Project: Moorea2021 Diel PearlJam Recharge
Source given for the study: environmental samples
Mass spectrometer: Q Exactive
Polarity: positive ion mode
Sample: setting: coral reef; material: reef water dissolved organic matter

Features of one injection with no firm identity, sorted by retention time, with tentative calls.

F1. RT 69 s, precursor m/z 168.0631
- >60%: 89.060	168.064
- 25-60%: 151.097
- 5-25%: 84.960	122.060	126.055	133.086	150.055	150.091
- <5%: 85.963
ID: Small ions: 126.055 C6H8NO2+, 89.060 C4H9O2+.

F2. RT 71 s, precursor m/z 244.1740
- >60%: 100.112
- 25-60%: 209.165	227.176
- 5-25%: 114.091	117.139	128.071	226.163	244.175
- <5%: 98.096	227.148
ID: Ion formula probably C12H23N2O3+. What was isolated is the M+1 isotope of that ion. (p = 0.89)

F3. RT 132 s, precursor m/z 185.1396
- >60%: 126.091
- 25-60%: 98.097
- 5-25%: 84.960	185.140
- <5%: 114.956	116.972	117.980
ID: Ion formula probably C8H17N4O+. This spectrum alone may not be enough to confirm it. (p = 0.75).
Peak formulas, by exact mass: 98.097: C6H12N+ (loss of C2H5N3O); 126.091: C7H12NO+ (loss of CH5N3); 185.140: C8H17N4O+ precursor

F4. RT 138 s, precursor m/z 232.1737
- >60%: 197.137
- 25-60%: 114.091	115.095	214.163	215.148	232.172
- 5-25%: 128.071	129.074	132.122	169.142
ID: Ion formula C11H23N2O3+; adduct and structure open. What was isolated is the M+1 isotope of that ion.

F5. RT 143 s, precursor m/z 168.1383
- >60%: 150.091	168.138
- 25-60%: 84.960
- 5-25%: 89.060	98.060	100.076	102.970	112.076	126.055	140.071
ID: Ion formula probably C10H18NO+.

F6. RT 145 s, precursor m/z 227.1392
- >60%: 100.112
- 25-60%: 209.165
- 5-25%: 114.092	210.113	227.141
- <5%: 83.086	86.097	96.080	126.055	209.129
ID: Ion C11H19N2O3+, likely [M+H]+ of C11H18N2O3; structure open. (p = 0.85).
Peak formulas, by exact mass: 83.086: C6H11+ (loss of C5H8N2O3); 86.097: C5H12N+ (loss of C6H7NO3); 100.112: C6H14N+ (loss of C5H5NO3); 114.092: C6H12NO+ (loss of C5H7NO2); 126.055: C6H8NO2+ (loss of C5H11NO); 210.113: C11H16NO3+ (loss of NH3); 227.141: C11H19N2O3+ precursor

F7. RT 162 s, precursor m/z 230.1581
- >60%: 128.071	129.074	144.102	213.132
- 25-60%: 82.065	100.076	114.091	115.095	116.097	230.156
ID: Ion formula C11H21N2O3+; adduct and structure open. What was isolated is the M+1 isotope of that ion.

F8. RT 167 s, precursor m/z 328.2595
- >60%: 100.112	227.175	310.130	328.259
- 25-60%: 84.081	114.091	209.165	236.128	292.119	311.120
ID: Ion C17H34N3O3+, likely [M+H]+ of C17H33N3O3; structure open. (p = 0.86).
Peak formulas, by exact mass: 84.081: C5H10N+; 100.112: C6H14N+; 114.091: C6H12NO+; 209.165: C12H21N2O+ (loss of C5H13NO2); 227.175: C12H23N2O2+ (loss of C5H11NO); 328.259: C17H34N3O3+ precursor

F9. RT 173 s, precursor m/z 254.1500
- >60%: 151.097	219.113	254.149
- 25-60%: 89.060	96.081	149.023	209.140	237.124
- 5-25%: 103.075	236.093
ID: Ion formula probably C12H20N3O3+. (p = 0.51).
Peak formulas, by exact mass: 96.081: C6H10N+ (loss of C6H10N2O3); 103.075: C5H11O2+ (loss of C7H9N3O); 219.113: C12H15N2O2+ (loss of H2O + NH3); 237.124: C12H17N2O3+ (loss of NH3); 254.149: C12H20N3O3+ precursor

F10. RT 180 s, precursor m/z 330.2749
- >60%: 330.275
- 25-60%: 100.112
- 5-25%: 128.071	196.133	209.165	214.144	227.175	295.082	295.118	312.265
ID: Ion formula probably C17H36N3O3+. A better scan would help confirm this.

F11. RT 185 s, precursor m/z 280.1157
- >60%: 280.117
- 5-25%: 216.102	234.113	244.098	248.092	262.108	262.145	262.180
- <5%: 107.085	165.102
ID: Ion formula C12H19NNaO5+; adduct and structure open. Another ion of the same compound would help confirm this.

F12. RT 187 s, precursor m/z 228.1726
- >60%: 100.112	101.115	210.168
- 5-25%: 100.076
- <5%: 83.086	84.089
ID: Small ions: 100.112 C6H14N+, 100.076 C5H10NO+.

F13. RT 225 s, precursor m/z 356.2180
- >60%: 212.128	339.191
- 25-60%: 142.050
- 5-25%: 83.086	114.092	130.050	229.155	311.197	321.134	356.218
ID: Ion formula probably C17H30N3O5+. (p = 0.84).
Peak formulas, by exact mass: 83.086: C6H11+; 114.092: C6H12NO+; 130.050: C5H8NO3+; 142.050: C6H8NO3+; 212.128: C11H18NO3+ (loss of C6H12N2O2); 229.155: C11H21N2O3+ (loss of C6H9NO2); 311.197: C16H27N2O4+ (loss of CH3NO); 339.191: C17H27N2O5+ (loss of NH3); 356.218: C17H30N3O5+ precursor

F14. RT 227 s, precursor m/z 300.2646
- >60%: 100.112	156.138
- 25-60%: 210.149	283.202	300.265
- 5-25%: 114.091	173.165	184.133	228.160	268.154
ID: Ion C16H34N3O2+, likely [M+H]+ of C16H33N3O2; structure open. (p = 0.85).
Peak formulas, by exact mass: 100.112: C6H14N+; 114.091: C6H12NO+ (loss of C10H22N2O); 156.138: C9H18NO+ (loss of C7H16N2O); 173.165: C9H21N2O+ (loss of C7H13NO); 184.133: C10H18NO2+ (loss of C6H16N2); 300.265: C16H34N3O2+ precursor

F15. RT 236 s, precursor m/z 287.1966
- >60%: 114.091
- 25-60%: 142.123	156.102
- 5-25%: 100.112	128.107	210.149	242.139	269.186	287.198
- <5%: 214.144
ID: Ion C14H27N2O4+, likely [M+H]+ of C14H26N2O4; structure open. Likely class: Fatty Acyls. A better scan would help confirm this. (p = 0.89).
Candidates for C14H26N2O4 [M+H]+, with the chance of each: CC(=O)NCCCCCCNC(=O)CCCCC(=O)O (in silico): 0.15; none of these: 0.85
Peak formulas, by exact mass: 100.112: C6H14N+ (loss of C8H13NO4); 114.091: C6H12NO+ (loss of C8H15NO3); 128.107: C7H14NO+ (loss of C7H13NO3); 142.123: C8H16NO+ (loss of C6H11NO3); 156.102: C8H14NO2+ (loss of C6H13NO2); 210.149: C12H20NO2+ (loss of C2H7NO2); 214.144: C11H20NO3+ (loss of C3H7NO); 242.139: C12H20NO4+ (loss of C2H7N); 269.186: C14H25N2O3+ (loss of H2O); 287.198: C14H27N2O4+ precursor

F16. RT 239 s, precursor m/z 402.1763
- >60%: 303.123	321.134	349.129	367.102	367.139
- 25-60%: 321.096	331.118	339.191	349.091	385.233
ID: Reads as metal adduct ion. (p = 0.85)

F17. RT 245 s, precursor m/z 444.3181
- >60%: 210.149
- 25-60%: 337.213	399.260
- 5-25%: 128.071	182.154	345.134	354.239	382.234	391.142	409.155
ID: Neutral losses: C2H7N to 399.260. Small ions: 128.071 C6H10NO2+.

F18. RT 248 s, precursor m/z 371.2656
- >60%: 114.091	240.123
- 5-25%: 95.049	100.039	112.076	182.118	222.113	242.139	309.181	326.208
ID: Small ions: 114.091 C6H12NO+, 112.076 C6H10NO+, 100.039 C4H6NO2+, 95.049 C6H7O+. Formula candidates: C18H35N4O4+ (score 0.38, explains 88%).

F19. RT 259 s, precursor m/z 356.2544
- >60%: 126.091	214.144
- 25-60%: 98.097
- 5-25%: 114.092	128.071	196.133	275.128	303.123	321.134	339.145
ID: Ion formula probably C18H34N3O4+. (p = 0.84).
Peak formulas, by exact mass: 98.097: C6H12N+; 114.092: C6H12NO+; 126.091: C7H12NO+; 128.071: C6H10NO2+; 196.133: C11H18NO2+ (loss of C7H16N2O2); 214.144: C11H20NO3+ (loss of C7H14N2O)

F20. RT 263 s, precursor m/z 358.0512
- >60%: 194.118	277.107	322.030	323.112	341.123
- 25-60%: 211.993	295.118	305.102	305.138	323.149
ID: Reads as metal adduct ion. (p = 0.55)

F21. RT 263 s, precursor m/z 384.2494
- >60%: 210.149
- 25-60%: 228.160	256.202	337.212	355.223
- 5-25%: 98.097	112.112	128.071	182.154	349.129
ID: Ion formula probably C19H34N3O5+. (p = 0.67).
Peak formulas, by exact mass: 98.097: C6H12N+; 112.112: C7H14N+; 128.071: C6H10NO2+; 182.154: C11H20NO+; 210.149: C12H20NO2+ (loss of C7H14N2O3); 228.160: C12H22NO3+ (loss of C7H12N2O2); 256.202: C13H26N3O2+ (loss of C6H8O3); 337.212: C18H29N2O4+ (loss of CH5NO); 355.223: C18H31N2O5+ (loss of CH3N)

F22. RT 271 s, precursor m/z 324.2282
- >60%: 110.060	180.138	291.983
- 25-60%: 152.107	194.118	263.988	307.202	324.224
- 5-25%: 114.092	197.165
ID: Neutral losses: NH3 to 307.202. Small ions: 152.107 C9H14NO+, 114.092 C6H12NO+, 110.060 C6H8NO+.

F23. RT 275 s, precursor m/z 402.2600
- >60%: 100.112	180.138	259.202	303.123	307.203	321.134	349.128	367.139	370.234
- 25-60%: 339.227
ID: Ion formula C19H36N3O6+; adduct and structure open. A better scan would help confirm this. Much of the strong signal is not assigned to this ion.

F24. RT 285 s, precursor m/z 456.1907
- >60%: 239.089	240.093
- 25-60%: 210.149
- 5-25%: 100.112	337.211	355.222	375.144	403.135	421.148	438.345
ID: Small ions: 100.112 C6H14N+.

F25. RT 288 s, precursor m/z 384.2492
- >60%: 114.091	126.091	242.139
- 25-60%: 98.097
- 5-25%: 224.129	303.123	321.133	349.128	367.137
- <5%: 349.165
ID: Formula candidates: C19H34N3O5+ (score 0.60, explains 62%). Top candidate: [M+H]+ of C19H33N3O5. Assuming C19H34N3O5+: fragment formulas: 242.139 C12H20NO4+, 224.129 C12H18NO3+, 126.091 C7H12NO+, 114.091 C6H12NO+, 98.097 C6H12N+.

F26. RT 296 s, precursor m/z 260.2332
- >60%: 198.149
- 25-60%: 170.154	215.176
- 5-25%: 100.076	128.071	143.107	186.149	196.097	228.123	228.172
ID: Neutral losses: C2H7N to 215.176. Small ions: 170.154 C10H20NO+, 143.107 C8H15O2+, 100.076 C5H10NO+.

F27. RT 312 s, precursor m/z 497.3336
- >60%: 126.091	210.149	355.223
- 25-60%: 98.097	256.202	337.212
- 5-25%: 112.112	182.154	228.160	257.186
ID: Ion formula probably C25H45N4O6+. (p = 0.63).
Peak formulas, by exact mass: 98.097: C6H12N+; 112.112: C7H14N+; 126.091: C7H12NO+; 182.154: C11H20NO+; 210.149: C12H20NO2+; 228.160: C12H22NO3+; 256.202: C13H26N3O2+; 257.186: C13H25N2O3+; 337.212: C18H29N2O4+ (loss of C7H16N2O2); 355.223: C18H31N2O5+ (loss of C7H14N2O)

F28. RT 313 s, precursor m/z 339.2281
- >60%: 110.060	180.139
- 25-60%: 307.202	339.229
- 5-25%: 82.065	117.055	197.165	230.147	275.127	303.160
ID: Ion C18H31N2O4+, likely [M+H]+ of C18H30N2O4; structure open. (p = 0.83).
Peak formulas, by exact mass: 82.065: C5H8N+; 110.060: C6H8NO+; 117.055: C5H9O3+; 180.139: C11H18NO+ (loss of C7H13NO3); 197.165: C11H21N2O+ (loss of C7H10O3); 307.202: C17H27N2O3+ (loss of CH4O); 339.229: C18H31N2O4+ precursor

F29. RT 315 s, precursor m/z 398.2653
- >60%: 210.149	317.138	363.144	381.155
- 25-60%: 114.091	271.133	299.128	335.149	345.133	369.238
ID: Small ions: 114.091 C6H12NO+.

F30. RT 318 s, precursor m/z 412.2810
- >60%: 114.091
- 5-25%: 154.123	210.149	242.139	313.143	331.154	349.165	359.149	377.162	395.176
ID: Ion formula probably C21H38N3O5+. (p = 0.82).
Peak formulas, by exact mass: 114.091: C6H12NO+; 154.123: C9H16NO+; 210.149: C12H20NO2+; 242.139: C12H20NO4+ (loss of C9H18N2O)
